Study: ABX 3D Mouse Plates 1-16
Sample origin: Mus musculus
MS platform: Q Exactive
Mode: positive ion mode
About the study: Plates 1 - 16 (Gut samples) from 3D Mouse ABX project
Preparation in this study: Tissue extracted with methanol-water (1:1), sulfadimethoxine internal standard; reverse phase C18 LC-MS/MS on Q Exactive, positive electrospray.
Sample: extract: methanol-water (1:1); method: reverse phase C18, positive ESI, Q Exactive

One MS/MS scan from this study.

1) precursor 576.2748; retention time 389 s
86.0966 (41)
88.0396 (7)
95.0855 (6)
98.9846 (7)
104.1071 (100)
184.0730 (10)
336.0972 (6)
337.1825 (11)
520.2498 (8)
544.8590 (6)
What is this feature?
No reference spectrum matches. Formula: undetermined. Fragments with one fitting formula: 104.1071 C5H14NO+, 95.0855 C7H11+, 88.0396 C3H6NO2+, 86.0966 C5H12N+. Possible markers: 104.1071 (choline).
